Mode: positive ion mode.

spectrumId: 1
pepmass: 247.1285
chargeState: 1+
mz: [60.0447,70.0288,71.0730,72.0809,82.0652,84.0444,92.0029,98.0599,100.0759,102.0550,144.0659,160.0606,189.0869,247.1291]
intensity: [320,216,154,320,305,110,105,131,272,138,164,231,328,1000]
label: ["C2H6NO+ (loss of C8H13NO4)","C3H4NO+ (loss of C7H15NO4)",null,"C4H10N+ (loss of C6H9NO5)","C5H8N+ (loss of C5H11NO5)","C4H6NO+ (loss of C6H13NO4)",null,"C5H8NO+ (loss of C5H11NO4)","C5H10NO+ (loss of C5H9NO4)","C4H8NO2+ (loss of C6H11NO3)","C6H10NO3+ (loss of C4H9NO2)","C6H10NO4+ (loss of C4H9NO)","C7H13N2O4+ (loss of C3H6O)","C10H19N2O5+ precursor"]
ID: Ion formula probably C10H19N2O5+. Confidence 0.52. Elutes at 1.9 min. Collision energy 53.

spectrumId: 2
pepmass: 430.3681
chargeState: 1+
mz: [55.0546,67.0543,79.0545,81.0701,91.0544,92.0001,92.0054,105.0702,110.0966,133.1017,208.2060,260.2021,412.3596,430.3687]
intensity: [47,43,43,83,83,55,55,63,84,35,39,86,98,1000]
label: ["C4H7+","C5H7+","C6H7+","C6H9+","C7H7+",null,null,"C8H9+","C7H12N+","C10H13+","C14H26N+","C17H26NO+ (loss of C11H22O)",null,"C28H48NO2+ precursor"]
ID: Ion formula probably C28H48NO2+. Confidence 0.86. Elutes at 4.7 min. Collision energy 53.

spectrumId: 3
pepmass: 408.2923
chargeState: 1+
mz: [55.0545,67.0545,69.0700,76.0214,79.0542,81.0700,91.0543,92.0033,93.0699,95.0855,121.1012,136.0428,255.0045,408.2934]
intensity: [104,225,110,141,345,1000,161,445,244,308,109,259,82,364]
label: ["C4H7+","C5H7+","C5H9+","C2H6NS+","C6H7+","C6H9+","C7H7+",null,"C7H9+","C7H11+","C9H13+","C4H10NO2S+",null,"C24H42NO2S+ precursor"]
ID: Likely formula C24H41NO2S ([M+H]+, ion C24H42NO2S+). Confidence 0.88. Elutes at 2.9 min. Collision energy 53.
Possible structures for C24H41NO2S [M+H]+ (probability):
0.35 COC(=O)C(N)CSCC=C(C)CCC=C(C)CCC=C(C)CCC=C(C)C
0.04 COC(=O)C(CS)NCC=C(C)CCC=C(C)CCC=C(C)CCC=C(C)C
0.03 COC(=O)C(N)CSC(C=C(C)CCC=C(C)C)CC=C(C)CCC=C(C)C
0.58 not listed

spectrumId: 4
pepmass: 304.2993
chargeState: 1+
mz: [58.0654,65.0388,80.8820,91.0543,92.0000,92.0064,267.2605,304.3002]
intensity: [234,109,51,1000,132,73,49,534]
label: ["C3H8N+","C5H5+",null,"C7H7+",null,null,null,"C21H38N+ precursor"]
ID: Likely Benzododecinium, CCCCCCCCCCCC[N+](C)(C)Cc1ccccc1 or a close isomer (C21H38N, [M]+). Class: Benzene and substituted derivatives. Confidence 0.86. Elutes at 4.0 min. Collision energy 53.
Possible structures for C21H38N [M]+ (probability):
0.44 Benzododecinium, CCCCCCCCCCCC[N+](C)(C)Cc1ccccc1
0.56 not listed

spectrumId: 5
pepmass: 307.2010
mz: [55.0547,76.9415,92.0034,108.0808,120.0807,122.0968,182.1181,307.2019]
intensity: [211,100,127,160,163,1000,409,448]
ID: Candidate ion formulas, none certain: C17H27N2O3+, score 0.75. Top candidate: [M+H]+ of C17H26N2O3. Assuming C17H27N2O3+: fragment formulas: 182.1181 C10H16NO2+, 122.0968 C8H12N+, 120.0807 C8H10N+, 108.0808 C7H10N+, 55.0547 C4H7+. Elutes at 1.4 min. Collision energy 53.

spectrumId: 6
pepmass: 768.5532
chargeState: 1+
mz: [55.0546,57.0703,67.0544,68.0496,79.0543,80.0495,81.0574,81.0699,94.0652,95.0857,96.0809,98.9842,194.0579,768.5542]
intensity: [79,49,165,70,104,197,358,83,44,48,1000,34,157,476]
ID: By mass alone: 96.0809 C6H10N+, 81.0699 C6H9+, 80.0495 C5H6N+, 79.0543 C6H7+, 68.0496 C4H6N+, 67.0544 C5H7+, 55.0546 C4H7+. Elutes at 7.7 min. Collision energy 53.

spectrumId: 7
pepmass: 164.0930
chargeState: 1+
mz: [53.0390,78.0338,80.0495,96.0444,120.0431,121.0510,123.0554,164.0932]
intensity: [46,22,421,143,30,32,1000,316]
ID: Ion formula probably C7H10N5+. Elutes at 1.7 min. Collision energy 53.

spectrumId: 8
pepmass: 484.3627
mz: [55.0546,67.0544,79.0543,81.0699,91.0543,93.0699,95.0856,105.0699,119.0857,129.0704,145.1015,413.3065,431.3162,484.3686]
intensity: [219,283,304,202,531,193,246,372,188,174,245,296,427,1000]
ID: Candidate ion formulas, none certain: C27H50NO6+, score 0.90. Assuming C27H50NO6+: fragment formulas: 431.3162 C27H43O4+, 413.3065 C27H41O3+, 145.1015 C11H13+, 129.0704 C10H9+, 119.0857 C9H11+, 105.0699 C8H9+, 95.0856 C7H11+, 93.0699 C7H9+, 91.0543 C7H7+, 81.0699 C6H9+, 79.0543 C6H7+, 67.0544 C5H7+, 55.0546 C4H7+. Elutes at 1.8 min. Collision energy 53.

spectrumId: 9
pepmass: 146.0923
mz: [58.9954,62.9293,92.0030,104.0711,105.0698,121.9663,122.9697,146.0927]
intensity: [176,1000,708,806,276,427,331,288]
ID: Ion formula probably C5H12N3O2+. Another ion of the same compound would help confirm this. Much of the strong signal is not assigned to this ion. The spectrum may be mixed. Elutes at 7.2 min. Collision energy 53.

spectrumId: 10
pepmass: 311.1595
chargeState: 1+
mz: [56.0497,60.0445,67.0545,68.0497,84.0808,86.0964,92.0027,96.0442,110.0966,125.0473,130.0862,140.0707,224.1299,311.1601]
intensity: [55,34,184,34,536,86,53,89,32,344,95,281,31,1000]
label: ["C3H6N+","C2H6NO+","C5H7+","C4H6N+","C5H10N+","C5H12N+",null,"C5H6NO+","C7H12N+","C6H7NO2+•","C6H12NO2+ (loss of C9H11NO3)","C7H10NO2+ (loss of C8H13NO3)",null,"C15H23N2O5+ precursor"]
ID: Likely formula C15H22N2O5 ([M+H]+, ion C15H23N2O5+). Class: Carboxylic acids and derivatives. Confidence 0.89. Elutes at 7.5 min. Collision energy 53.
Possible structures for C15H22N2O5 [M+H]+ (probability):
0.10 COc1c(C)n(CCCCC(NC(C)=O)C(=O)O)ccc1=O (in silico)
0.03 COc1cn(CCCCC(NC(C)=O)C(=O)O)c(C)cc1=O (in silico)
0.87 not listed

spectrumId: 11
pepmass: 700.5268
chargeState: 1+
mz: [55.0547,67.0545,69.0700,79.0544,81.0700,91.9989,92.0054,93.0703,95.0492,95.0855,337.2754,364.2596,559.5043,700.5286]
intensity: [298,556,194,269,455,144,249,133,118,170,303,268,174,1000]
label: ["C4H7+","C5H7+","C5H9+","C6H7+","C6H9+",null,null,"C7H9+","C6H7O+","C7H11+",null,null,null,"C39H75NO7P+ precursor"]
ID: Likely formula C39H74NO7P ([M+H]+, ion C39H75NO7P+). Class: Glycerophospholipids. This scan alone may not settle the call. Confidence 0.90. Elutes at 6.8 min. Collision energy 53.

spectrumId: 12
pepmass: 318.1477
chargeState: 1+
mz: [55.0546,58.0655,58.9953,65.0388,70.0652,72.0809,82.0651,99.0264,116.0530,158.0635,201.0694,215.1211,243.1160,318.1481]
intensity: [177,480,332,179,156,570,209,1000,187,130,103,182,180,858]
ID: Candidate ion formulas, none certain: C13H24N3O4S+, score 0.38. Neutral losses: C2H5NO2 to 243.1160. By mass alone: 82.0651 C5H8N+, 72.0809 C4H10N+, 70.0652 C4H8N+, 65.0388 C5H5+, 58.0655 C3H8N+, 55.0546 C4H7+. Possible markers: 70.0652 (proline immonium). Elutes at 1.5 min. Collision energy 53.

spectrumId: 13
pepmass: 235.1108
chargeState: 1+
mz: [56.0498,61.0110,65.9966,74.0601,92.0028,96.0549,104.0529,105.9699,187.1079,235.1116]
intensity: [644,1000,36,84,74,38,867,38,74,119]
label: ["C3H6N+ (loss of C6H13NO3S)","C2H5S+ (loss of C7H14N2O3)",null,"C3H8NO+ (loss of C6H11NO2S)",null,null,"C4H10NS+ (loss of C5H9NO3)",null,"C8H15N2O3+ (loss of CH4S)","C9H19N2O3S+ precursor"]
ID: Likely formula C9H18N2O3S ([M+H]+, ion C9H19N2O3S+). Confidence 0.87. Elutes at 7.2 min. Collision energy 53.

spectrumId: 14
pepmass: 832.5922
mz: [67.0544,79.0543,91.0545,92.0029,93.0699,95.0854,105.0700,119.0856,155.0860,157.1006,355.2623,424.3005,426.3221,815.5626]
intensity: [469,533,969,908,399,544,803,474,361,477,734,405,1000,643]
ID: By mass alone: 155.0860 C12H11+, 119.0856 C9H11+, 105.0700 C8H9+, 95.0854 C7H11+, 93.0699 C7H9+, 91.0545 C7H7+, 79.0543 C6H7+, 67.0544 C5H7+. Possible markers: 91.0545 (benzyl or tropylium). Elutes at 1.1 min. Collision energy 53.

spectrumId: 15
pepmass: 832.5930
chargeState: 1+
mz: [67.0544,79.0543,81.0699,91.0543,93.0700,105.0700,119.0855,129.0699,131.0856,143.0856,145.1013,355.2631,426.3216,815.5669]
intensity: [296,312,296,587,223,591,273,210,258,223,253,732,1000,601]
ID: Neutral losses: NH3 to 815.5669. By mass alone: 145.1013 C11H13+, 143.0856 C11H11+, 131.0856 C10H11+, 129.0699 C10H9+, 119.0855 C9H11+, 105.0700 C8H9+, 93.0700 C7H9+, 91.0543 C7H7+, 81.0699 C6H9+, 79.0543 C6H7+, 67.0544 C5H7+. Possible markers: 91.0543 (benzyl or tropylium). Elutes at 1.5 min. Collision energy 53.

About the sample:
Species: Mus musculus
Acquired on: Thermo Q Exactive Orbitrap
Preparation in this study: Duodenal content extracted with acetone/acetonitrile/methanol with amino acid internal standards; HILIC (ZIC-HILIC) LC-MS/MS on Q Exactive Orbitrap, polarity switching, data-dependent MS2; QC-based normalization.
Material: duodenum intestinal content
Dose: 3 µg per mouse
Time: 4 h after injection
Treatment: intracerebroventricular leptin
This injection: treatment group: Leptin
Project: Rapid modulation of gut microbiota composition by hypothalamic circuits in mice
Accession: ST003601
